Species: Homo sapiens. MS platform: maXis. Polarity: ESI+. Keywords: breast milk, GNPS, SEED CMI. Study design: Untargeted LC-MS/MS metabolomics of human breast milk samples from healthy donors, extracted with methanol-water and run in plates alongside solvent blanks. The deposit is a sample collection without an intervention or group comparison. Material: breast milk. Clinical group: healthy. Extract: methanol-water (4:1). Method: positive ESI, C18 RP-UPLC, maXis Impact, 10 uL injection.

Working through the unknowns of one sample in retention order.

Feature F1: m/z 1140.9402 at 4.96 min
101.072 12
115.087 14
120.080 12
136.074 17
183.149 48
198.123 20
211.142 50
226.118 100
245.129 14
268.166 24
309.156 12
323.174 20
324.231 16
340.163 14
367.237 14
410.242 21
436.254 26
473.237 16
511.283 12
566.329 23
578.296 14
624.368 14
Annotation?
Low-mass fragments fit 120.080 C8H10N+, 115.087 C5H11N2O+. No confident formula. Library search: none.

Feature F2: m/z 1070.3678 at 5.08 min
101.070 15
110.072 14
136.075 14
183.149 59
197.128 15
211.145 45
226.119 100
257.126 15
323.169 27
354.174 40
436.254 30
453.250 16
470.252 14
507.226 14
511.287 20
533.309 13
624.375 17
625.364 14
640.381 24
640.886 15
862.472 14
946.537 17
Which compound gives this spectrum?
Low-mass fragments fit 101.070 C4H9N2O+. No confident formula. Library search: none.

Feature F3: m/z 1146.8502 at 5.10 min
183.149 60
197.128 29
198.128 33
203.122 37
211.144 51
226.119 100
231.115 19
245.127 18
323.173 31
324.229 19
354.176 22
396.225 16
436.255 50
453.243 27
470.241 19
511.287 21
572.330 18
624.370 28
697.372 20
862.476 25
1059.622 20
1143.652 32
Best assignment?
No confident formula. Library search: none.

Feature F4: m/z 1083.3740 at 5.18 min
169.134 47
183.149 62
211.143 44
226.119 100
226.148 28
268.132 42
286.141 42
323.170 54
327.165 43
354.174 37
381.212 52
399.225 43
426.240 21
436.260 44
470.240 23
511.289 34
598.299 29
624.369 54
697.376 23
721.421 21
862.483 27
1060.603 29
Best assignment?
Low-mass fragments fit 169.134 C9H17N2O+. No confident formula. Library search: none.

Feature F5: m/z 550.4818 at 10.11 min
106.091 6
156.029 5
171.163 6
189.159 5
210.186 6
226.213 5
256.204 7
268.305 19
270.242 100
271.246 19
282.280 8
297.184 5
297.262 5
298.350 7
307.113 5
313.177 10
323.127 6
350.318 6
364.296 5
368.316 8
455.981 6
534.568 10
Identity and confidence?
Tentative composition C34H64NO4+.

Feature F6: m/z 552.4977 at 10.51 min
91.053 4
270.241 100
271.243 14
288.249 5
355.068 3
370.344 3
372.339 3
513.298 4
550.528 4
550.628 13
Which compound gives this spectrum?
Formula candidates: C34H66NO4+ (36% of fragment height). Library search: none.
